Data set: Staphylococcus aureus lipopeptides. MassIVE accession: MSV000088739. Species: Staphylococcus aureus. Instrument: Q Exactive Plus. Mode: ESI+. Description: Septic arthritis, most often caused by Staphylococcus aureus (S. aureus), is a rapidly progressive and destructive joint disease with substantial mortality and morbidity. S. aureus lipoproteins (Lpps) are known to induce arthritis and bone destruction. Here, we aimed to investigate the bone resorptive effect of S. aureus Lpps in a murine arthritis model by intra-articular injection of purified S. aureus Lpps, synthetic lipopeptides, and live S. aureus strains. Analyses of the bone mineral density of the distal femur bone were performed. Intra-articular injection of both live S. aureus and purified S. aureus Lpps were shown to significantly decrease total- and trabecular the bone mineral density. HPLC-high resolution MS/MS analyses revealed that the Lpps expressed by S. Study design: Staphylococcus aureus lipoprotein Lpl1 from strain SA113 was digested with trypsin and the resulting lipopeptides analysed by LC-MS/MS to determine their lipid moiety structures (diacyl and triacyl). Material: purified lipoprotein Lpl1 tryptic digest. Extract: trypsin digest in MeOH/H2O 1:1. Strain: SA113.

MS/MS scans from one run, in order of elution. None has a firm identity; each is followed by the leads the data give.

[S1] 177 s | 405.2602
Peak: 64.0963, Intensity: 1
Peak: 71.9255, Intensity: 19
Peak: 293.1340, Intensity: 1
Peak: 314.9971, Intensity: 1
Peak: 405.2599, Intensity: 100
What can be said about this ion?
Best ion formula, uncertain: C22H38NaO5+.

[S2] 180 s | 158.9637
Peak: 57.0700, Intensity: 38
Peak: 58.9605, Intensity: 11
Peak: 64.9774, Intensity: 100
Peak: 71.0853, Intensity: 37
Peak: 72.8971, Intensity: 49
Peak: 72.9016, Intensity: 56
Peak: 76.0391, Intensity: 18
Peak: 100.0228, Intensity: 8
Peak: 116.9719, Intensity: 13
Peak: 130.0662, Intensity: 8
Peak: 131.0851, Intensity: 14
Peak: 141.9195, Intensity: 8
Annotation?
No confident match or formula.

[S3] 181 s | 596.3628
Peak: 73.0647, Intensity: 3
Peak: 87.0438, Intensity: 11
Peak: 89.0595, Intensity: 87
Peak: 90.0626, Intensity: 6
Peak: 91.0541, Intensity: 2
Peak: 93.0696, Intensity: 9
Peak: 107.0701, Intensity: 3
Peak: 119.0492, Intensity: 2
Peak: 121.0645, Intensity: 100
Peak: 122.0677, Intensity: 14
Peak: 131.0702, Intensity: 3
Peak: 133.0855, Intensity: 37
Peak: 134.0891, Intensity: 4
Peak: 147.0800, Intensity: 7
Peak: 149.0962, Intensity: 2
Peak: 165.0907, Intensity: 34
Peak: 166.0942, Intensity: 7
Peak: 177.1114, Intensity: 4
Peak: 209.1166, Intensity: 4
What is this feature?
Likely OCCOCCOCCOCCOCCOCCOCCOCCOCCOCCOCCOc1ccccc1 (C28H50O12, [M+NH4]+). (p = 0.76).
Chance of each structure for C28H50O12 [M+NH4]+: OCCOCCOCCOCCOCCOCCOCCOCCOCCOCCOCCOc1ccccc1: 0.76 | none of these: 0.24
Peak assignments: 209.1166 = C12H17O3+ (piece *CCOCCOCCOc1ccccc1) | 165.0907 = C10H13O2+ (piece *CCOCCOc1ccccc1) | 147.0800 = C10H11O+ | 133.0855 = C6H13O3+ (piece *CCOCCOCCO) | 121.0645 = C8H9O+ (piece *CCOc1ccccc1) | 93.0696 = C7H9+ | 89.0595 = C4H9O2+ (piece *CCOCCO) | 87.0438 = C4H7O2+

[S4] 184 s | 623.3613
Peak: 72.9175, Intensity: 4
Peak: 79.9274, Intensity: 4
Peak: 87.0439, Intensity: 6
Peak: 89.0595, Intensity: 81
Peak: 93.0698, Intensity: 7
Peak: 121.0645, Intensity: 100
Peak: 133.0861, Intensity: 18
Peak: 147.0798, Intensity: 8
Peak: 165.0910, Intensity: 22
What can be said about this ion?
Likely OCCOCCOCCOCCOCCOCCOCCOCCOCCOCCOCCOCCOc1ccccc1 (C30H54O13, [M+H]+). (p = 0.72).
Chance of each structure for C30H54O13 [M+H]+: OCCOCCOCCOCCOCCOCCOCCOCCOCCOCCOCCOCCOc1ccccc1: 0.72 | none of these: 0.28
Peak assignments: 165.0910 = C10H13O2+ (piece *CCOCCOc1ccccc1) | 147.0798 = C10H11O+ | 133.0861 = C6H13O3+ (piece *CCOCCOCCO) | 121.0645 = C8H9O+ (piece *CCOc1ccccc1) | 93.0698 = C7H9+ | 89.0595 = C4H9O2+ (piece *CCOCCO) | 87.0439 = C4H7O2+

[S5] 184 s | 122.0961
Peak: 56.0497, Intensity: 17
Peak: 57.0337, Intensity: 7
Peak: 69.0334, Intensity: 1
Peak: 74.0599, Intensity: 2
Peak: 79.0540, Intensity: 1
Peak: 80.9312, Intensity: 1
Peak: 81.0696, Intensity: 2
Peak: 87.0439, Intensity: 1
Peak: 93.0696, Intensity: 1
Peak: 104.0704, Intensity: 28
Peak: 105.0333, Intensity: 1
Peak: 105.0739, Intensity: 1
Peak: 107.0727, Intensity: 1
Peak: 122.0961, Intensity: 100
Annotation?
Composition C8H12N+; not identified further.

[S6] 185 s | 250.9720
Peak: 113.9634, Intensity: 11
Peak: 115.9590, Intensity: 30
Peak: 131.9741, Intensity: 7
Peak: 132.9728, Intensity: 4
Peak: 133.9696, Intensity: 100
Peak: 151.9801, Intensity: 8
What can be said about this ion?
Reads as inorganic or metal-containing ion. (p = 0.80)

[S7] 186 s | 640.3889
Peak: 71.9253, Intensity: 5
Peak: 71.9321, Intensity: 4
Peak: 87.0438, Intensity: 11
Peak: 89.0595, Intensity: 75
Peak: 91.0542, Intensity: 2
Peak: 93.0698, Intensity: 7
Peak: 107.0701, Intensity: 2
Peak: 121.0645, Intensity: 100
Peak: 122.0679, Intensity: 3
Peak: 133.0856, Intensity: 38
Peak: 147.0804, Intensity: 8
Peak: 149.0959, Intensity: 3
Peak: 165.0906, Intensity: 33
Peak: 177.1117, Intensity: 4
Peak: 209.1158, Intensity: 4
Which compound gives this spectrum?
Likely OCCOCCOCCOCCOCCOCCOCCOCCOCCOCCOCCOCCOc1ccccc1 (C30H54O13, [M+NH4]+). (p = 0.75).
Chance of each structure for C30H54O13 [M+NH4]+: OCCOCCOCCOCCOCCOCCOCCOCCOCCOCCOCCOCCOc1ccccc1: 0.75 | none of these: 0.25
Peak assignments: 209.1158 = C12H17O3+ (piece *CCOCCOCCOc1ccccc1) | 177.1117 = C8H17O4+ (piece *CCOCCOCCOCCO) | 165.0906 = C10H13O2+ (piece *CCOCCOc1ccccc1) | 147.0804 = C10H11O+ | 133.0856 = C6H13O3+ (piece *CCOCCOCCO) | 121.0645 = C8H9O+ (piece *CCOc1ccccc1) | 93.0698 = C7H9+ | 89.0595 = C4H9O2+ (piece *CCOCCO) | 87.0438 = C4H7O2+

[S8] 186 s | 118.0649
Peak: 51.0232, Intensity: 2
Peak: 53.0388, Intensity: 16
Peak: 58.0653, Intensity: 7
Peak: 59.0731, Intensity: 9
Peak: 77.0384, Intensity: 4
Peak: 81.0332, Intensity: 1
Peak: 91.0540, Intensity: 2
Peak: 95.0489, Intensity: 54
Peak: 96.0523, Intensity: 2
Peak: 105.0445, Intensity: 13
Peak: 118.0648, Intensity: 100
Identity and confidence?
Best ion formula, uncertain: C8H8N+.

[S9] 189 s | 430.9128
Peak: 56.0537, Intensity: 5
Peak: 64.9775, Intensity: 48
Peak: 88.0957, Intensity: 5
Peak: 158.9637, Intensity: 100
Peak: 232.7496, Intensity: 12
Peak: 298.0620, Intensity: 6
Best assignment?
Reads as inorganic or metal-containing ion. (p = 0.65)

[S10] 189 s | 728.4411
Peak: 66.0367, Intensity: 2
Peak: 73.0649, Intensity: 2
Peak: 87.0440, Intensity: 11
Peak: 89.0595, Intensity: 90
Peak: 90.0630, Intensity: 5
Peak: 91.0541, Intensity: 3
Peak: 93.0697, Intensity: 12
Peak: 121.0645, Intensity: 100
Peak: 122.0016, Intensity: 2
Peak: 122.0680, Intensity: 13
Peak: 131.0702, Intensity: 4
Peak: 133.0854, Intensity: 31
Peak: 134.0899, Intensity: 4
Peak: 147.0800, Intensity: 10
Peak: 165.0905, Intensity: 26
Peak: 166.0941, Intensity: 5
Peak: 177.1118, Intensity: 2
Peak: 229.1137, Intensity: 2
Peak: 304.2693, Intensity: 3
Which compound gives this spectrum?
Tentatively OCCOCCOCCOCCOCCOCCOCCOCCOCCOCCOCCOCCOCCOCCOc1ccccc1 (C34H62O15, [M+NH4]+). Class: Phenol ethers. (p = 0.63).
Chance of each structure for C34H62O15 [M+NH4]+: OCCOCCOCCOCCOCCOCCOCCOCCOCCOCCOCCOCCOCCOCCOc1ccccc1: 0.63 | none of these: 0.37
Peak assignments: 165.0905 = C10H13O2+ | 147.0800 = C10H11O+ | 133.0854 = C6H13O3+ | 121.0645 = C8H9O+ | 93.0697 = C7H9+ | 89.0595 = C4H9O2+ | 87.0440 = C4H7O2+

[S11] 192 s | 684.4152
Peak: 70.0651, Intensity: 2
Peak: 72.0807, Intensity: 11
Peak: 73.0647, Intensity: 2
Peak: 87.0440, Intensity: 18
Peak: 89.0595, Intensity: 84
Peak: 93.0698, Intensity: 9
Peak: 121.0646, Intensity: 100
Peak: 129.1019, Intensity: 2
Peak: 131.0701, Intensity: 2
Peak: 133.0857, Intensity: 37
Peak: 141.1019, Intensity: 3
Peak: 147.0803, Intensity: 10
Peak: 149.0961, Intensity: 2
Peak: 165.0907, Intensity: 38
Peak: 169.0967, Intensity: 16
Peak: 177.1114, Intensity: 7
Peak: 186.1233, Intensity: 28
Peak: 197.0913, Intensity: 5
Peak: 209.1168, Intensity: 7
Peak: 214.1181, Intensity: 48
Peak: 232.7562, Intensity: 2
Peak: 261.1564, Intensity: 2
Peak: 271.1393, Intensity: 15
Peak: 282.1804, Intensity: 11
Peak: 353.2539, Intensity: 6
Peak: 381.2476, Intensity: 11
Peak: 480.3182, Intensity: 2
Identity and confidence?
Tentatively OCCOCCOCCOCCOCCOCCOCCOCCOCCOCCOCCOCCOCCOc1ccccc1 (C32H58O14, [M+NH4]+). Class: Phenol ethers. (p = 0.56).
Chance of each structure for C32H58O14 [M+NH4]+: OCCOCCOCCOCCOCCOCCOCCOCCOCCOCCOCCOCCOCCOc1ccccc1: 0.56 | none of these: 0.44
Peak assignments: 381.2476 = C18H37O8+ | 209.1168 = C12H17O3+ | 177.1114 = C8H17O4+ | 165.0907 = C10H13O2+ | 147.0803 = C10H11O+ | 133.0857 = C6H13O3+ | 121.0646 = C8H9O+ | 93.0698 = C7H9+ | 89.0595 = C4H9O2+ | 87.0440 = C4H7O2+

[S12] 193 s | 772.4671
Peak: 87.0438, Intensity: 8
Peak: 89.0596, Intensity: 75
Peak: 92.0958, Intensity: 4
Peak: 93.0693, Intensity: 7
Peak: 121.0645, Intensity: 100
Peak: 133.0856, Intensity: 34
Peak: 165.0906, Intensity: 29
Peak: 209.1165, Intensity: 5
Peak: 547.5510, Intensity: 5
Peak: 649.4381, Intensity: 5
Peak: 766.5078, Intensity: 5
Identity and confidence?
Likely OCCOCCOCCOCCOCCOCCOCCOCCOCCOCCOCCOCCOCCOCCOCCOc1ccccc1 (C36H66O16, [M+NH4]+). (p = 0.71).
Chance of each structure for C36H66O16 [M+NH4]+: OCCOCCOCCOCCOCCOCCOCCOCCOCCOCCOCCOCCOCCOCCOCCOc1ccccc1: 0.71 | none of these: 0.29
Peak assignments: 209.1165 = C12H17O3+ (piece *CCOCCOCCOc1ccccc1) | 165.0906 = C10H13O2+ (piece *CCOCCOc1ccccc1) | 133.0856 = C6H13O3+ (piece *CCOCCOCCO) | 121.0645 = C8H9O+ (piece *CCOc1ccccc1) | 93.0693 = C7H9+ | 89.0596 = C4H9O2+ (piece *CCOCCO) | 87.0438 = C4H7O2+

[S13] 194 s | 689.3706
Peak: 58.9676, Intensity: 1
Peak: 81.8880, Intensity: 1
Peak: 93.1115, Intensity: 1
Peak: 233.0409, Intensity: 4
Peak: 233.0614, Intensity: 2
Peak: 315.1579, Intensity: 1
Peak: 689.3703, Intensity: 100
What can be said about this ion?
Tentatively OCCOCCOCCOCCOCCOCCOCCOCCOCCOCCOCCOCCOCCOc1ccccc1 (C32H58O14, [M+Na]+). This ion alone may not settle the call. (p = 0.55).
Peak assignments: 689.3703 = C32H58NaO14+ (precursor) | 315.1579 = C19H23O4+ | 233.0614 = C7H14NaO7+

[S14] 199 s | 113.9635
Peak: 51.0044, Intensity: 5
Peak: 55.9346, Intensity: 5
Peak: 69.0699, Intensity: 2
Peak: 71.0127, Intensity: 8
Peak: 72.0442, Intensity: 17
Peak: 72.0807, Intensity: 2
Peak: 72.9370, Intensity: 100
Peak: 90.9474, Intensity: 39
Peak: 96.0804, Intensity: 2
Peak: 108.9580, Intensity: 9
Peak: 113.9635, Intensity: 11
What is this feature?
Reads as inorganic or metal-containing ion. (p = 0.80)

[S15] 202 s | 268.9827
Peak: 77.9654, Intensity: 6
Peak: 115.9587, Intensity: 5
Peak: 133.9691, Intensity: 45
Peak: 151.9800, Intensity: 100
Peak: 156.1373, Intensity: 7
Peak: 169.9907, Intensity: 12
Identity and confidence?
Reads as inorganic or metal-containing ion. (p = 0.80)

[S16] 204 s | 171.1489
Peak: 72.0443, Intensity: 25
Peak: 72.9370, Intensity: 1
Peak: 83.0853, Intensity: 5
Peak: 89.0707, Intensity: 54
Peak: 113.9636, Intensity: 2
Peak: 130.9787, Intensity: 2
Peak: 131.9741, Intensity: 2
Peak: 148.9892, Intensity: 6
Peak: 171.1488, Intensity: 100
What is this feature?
C9H19N2O+; most likely C9H18N2O as [M+H]+. No structure assigned. (p = 0.89).
Chance of each structure for C9H18N2O [M+H]+: 3-Cyclohexyl-1,1-dimethylurea, CN(C)C(=O)NC1CCCCC1: 0.16 | none of these: 0.84
Peak assignments: 171.1488 = C9H19N2O+ (precursor) | 89.0707 = C3H9N2O+ | 83.0853 = C6H11+ | 72.0443 = C3H6NO+
